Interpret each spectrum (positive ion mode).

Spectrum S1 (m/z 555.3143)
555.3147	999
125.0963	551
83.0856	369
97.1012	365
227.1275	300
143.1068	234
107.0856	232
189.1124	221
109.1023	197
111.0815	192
Best ion formula, uncertain: C27H48NaO10+. It comes off at 4.4 min.

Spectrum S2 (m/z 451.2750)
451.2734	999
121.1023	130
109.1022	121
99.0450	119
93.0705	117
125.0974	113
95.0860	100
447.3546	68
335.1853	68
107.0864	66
Fragments with one fitting formula: 121.1023 C9H13+, 109.1022 C8H13+, 99.0450 C5H7O2+, 95.0860 C7H11+, 93.0705 C7H9+. No confident formula. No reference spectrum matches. It comes off at 4.5 min.

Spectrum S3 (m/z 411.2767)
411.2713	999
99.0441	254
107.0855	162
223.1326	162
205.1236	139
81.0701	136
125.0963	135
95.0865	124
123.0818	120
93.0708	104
Fragments: 223.1326 C13H19O3+, 107.0855 C8H11+, 99.0441 C5H7O2+. C23H39O6+; most likely C23H38O6 as [M+H]+. No structure assigned. Confidence 0.79. It comes off at 4.4 min.

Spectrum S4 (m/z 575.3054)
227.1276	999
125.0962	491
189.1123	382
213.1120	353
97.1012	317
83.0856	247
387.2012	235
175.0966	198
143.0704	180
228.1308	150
Peaks explained: 227.1276 C12H19O4+, 213.1120 C11H17O4+, 189.1123 C9H17O4+. Best ion formula, uncertain: C28H47O12+. It comes off at 4.5 min.

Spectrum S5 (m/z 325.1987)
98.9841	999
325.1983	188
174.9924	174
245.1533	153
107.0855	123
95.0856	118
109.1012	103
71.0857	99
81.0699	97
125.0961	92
Best ion formula, uncertain: C18H29O5+. This scan alone may not settle the call. Some main peaks are unassigned, so the spectrum may be mixed. It comes off at 4.5 min.

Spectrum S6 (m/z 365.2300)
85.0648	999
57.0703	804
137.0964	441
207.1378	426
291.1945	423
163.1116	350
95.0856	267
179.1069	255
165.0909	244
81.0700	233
Fragments with one fitting formula: 95.0856 C7H11+, 81.0700 C6H9+, 57.0703 C4H9+. Formula candidates: C21H33O5+, score 0.16. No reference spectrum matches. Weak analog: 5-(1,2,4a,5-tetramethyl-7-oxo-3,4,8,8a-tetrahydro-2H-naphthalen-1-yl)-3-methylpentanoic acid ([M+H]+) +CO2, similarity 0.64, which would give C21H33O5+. It comes off at 4.5 min.

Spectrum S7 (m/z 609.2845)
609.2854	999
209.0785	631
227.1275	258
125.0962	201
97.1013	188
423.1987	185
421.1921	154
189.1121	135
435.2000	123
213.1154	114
Best ion formula, uncertain: C29H46NaO12+. This ion alone may not settle the call. Confidence 0.71. It comes off at 4.5 min.

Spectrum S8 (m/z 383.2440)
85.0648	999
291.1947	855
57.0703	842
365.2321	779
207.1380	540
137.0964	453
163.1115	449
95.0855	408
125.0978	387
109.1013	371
Precursor loses H2O to 365.2321. Assigned ions: 291.1947 C18H27O3+, 85.0648 C5H9O+, 57.0703 C4H9+. Tentatively the lipid MG 18:4;O2 (C21H34O6, [M+H]+). Confidence 0.56. It comes off at 4.5 min.

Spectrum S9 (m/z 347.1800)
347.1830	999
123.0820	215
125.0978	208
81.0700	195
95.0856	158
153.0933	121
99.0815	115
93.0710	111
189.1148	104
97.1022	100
Fragments with one fitting formula: 99.0815 C6H11O+, 97.1022 C7H13+, 95.0856 C7H11+, 93.0710 C7H9+, 81.0700 C6H9+. No confident formula. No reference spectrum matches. It comes off at 4.4 min.

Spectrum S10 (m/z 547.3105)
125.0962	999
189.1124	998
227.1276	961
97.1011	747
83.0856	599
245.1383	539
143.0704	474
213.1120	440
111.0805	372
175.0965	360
Best ion formula, uncertain: C27H47O11+. It comes off at 4.4 min.

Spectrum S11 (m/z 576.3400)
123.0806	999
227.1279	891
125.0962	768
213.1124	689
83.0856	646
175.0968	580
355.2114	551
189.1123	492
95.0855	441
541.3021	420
Precursor loses H2O + NH3 to 541.3021. Assigned ions: 227.1279 C12H19O4+, 213.1124 C11H17O4+. Best ion formula, uncertain: C28H50NO11+. Confidence 0.56. It comes off at 4.4 min.

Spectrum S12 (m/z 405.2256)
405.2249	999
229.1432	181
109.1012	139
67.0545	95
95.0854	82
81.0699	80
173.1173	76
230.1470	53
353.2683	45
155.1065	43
C21H34NaO6+; most likely C21H34O6 as [M+Na]+. No structure assigned. This ion alone may not settle the call. Confidence 0.71. It comes off at 4.5 min.

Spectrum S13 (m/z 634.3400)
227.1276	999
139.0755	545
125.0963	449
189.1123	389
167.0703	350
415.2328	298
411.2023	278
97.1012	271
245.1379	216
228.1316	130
Assigned ions: 415.2328 C21H35O8+, 411.2023 C21H31O8+, 227.1276 C12H19O4+, 189.1123 C9H17O4+, 167.0703 C9H11O3+, 139.0755 C8H11O2+. Best ion formula, uncertain: C30H52NO13+. Confidence 0.69. It comes off at 4.4 min.

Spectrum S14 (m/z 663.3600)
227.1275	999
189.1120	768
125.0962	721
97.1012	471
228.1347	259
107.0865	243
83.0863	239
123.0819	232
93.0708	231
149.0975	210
Assigned ions: 227.1275 C12H19O4+, 189.1120 C9H17O4+. C32H55O14+; most likely C32H54O14 as [M+H]+. No structure assigned. Confidence 0.85. It comes off at 4.4 min.

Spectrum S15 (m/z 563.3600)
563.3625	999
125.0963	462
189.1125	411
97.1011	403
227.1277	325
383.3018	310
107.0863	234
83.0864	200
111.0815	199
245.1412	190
Fragments with one fitting formula: 111.0815 C7H11O+, 107.0863 C8H11+, 97.1011 C7H13+, 83.0864 C6H11+. No confident formula. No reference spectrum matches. It comes off at 4.5 min.

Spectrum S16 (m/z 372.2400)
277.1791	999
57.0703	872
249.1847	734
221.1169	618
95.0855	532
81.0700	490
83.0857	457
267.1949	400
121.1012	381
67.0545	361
Fragments with one fitting formula: 121.1012 C9H13+, 95.0855 C7H11+, 83.0857 C6H11+, 81.0700 C6H9+, 57.0703 C4H9+. Formula candidates: C19H34NO6+, score 0.15. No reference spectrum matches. It comes off at 4.5 min.

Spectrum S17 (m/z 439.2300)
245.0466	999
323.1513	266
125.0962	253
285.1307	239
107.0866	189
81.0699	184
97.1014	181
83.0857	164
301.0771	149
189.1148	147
Fragments with one fitting formula: 107.0866 C8H11+, 97.1014 C7H13+, 83.0857 C6H11+, 81.0699 C6H9+. No confident formula. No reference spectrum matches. It comes off at 4.5 min.

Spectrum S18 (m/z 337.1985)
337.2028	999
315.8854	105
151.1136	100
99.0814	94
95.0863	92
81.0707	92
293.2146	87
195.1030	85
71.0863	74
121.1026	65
Fragments with one fitting formula: 99.0814 C6H11O+, 95.0863 C7H11+, 81.0707 C6H9+, 71.0863 C5H11+. No confident formula. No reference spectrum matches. It comes off at 4.5 min.

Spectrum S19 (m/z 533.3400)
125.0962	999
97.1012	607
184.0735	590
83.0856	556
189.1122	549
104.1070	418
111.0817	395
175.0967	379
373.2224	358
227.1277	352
Fragments with one fitting formula: 111.0817 C7H11O+, 104.1070 C5H14NO+, 97.1012 C7H13+, 83.0856 C6H11+. Formula candidates: C30H49N2O4S+, score 0.26; C33H45N2O4+, score 0.08. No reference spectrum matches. It comes off at 4.4 min.

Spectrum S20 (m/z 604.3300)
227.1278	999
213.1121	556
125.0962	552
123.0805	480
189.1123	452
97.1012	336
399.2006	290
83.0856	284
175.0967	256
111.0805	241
Fragments with one fitting formula: 97.1012 C7H13+, 83.0856 C6H11+. Formula candidates: C29H50NO12+, score 0.18. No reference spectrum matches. It comes off at 4.5 min.

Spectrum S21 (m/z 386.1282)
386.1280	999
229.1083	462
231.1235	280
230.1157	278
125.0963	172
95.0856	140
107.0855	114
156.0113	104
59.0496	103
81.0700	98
C18H20N5O3S+; most likely C18H19N5O3S as [M+H]+. No structure assigned. This scan alone may not settle the call. Confidence 0.92. It comes off at 4.4 min.

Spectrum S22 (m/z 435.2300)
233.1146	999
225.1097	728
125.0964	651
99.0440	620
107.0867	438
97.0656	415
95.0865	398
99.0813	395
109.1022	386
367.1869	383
Fragments with one fitting formula: 109.1022 C8H13+, 107.0867 C8H11+, 99.0813 C6H11O+, 97.0656 C6H9O+, 95.0865 C7H11+. No confident formula. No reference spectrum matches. It comes off at 4.5 min.

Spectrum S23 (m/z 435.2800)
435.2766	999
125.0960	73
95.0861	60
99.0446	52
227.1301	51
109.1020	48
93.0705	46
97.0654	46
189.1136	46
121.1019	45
Fragments with one fitting formula: 121.1019 C9H13+, 109.1020 C8H13+, 95.0861 C7H11+, 93.0705 C7H9+. Formula candidates: C19H39N4O7+, score 0.11. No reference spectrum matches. It comes off at 4.5 min.

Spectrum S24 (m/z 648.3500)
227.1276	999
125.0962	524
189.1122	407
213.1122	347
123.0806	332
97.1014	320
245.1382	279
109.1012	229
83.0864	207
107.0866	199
Fragments with one fitting formula: 109.1012 C8H13+, 107.0866 C8H11+, 97.1014 C7H13+, 83.0864 C6H11+. No confident formula. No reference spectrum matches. It comes off at 4.5 min.

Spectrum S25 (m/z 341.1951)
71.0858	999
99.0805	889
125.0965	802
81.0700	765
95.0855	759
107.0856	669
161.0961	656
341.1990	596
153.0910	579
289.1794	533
Fragments with one fitting formula: 107.0856 C8H11+, 95.0855 C7H11+, 81.0700 C6H9+, 71.0858 C5H11+. Formula candidates: C18H29O6+, score 0.53. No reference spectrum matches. It comes off at 4.4 min.

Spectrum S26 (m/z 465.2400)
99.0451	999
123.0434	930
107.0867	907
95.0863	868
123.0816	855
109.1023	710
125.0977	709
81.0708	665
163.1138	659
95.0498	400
Fragments with one fitting formula: 109.1023 C8H13+, 107.0867 C8H11+, 99.0451 C5H7O2+, 95.0863 C7H11+, 81.0708 C6H9+. No confident formula. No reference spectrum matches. It comes off at 4.4 min.

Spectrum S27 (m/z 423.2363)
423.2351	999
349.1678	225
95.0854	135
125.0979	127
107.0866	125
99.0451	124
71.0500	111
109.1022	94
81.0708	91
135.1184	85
Best ion formula, uncertain: C21H36NaO7+. This ion alone may not settle the call. Confidence 0.59. It comes off at 4.4 min.

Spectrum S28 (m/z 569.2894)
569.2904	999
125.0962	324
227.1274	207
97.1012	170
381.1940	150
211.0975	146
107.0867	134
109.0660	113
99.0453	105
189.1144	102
Fragments: 227.1274 C12H19O4+, 211.0975 C11H15O4+, 97.1012 C7H13+. Best ion formula, uncertain: C27H46NaO11+. Confidence 0.57. It comes off at 4.4 min.

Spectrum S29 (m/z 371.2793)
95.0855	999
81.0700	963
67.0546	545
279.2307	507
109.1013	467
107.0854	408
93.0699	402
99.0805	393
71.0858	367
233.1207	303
Assigned ions: 95.0855 C7H11+, 81.0700 C6H9+. C21H39O5+; most likely C21H38O5 as [M+H]+. No structure assigned. Confidence 0.70. It comes off at 4.5 min.

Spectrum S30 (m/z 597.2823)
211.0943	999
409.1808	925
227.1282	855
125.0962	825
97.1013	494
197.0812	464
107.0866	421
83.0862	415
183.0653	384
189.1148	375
Best ion formula, uncertain: C28H46NaO12+. It comes off at 4.5 min.

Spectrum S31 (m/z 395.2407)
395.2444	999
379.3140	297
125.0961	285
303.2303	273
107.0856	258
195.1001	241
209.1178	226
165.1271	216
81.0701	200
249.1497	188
Best ion formula, uncertain: C22H35O6+. This scan alone may not settle the call. Confidence 0.76. It comes off at 4.5 min.

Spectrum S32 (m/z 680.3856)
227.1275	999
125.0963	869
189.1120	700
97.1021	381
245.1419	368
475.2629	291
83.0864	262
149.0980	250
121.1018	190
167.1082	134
Ion formula C32H58NO14+; adduct and structure open. This scan alone may not settle the call. Confidence 0.91. It comes off at 4.4 min.

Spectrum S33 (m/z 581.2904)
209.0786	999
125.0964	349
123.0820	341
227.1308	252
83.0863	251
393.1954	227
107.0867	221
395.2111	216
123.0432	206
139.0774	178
Fragments with one fitting formula: 107.0867 C8H11+, 83.0863 C6H11+. No confident formula. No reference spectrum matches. It comes off at 4.4 min.

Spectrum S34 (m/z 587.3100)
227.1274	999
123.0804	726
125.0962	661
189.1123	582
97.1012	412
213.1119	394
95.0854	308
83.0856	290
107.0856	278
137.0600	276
Best ion formula, uncertain: C29H47O12+. This scan alone may not settle the call. Confidence 0.73. It comes off at 4.5 min.

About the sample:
Source: Homo sapiens
Mass spectrometer: Q Exactive
Preparation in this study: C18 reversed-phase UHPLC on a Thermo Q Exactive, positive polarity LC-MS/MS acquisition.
Run details: method: C18 RP-UHPLC, positive mode, Q Exactive; material: feces
Data set: ONR HumanStudy
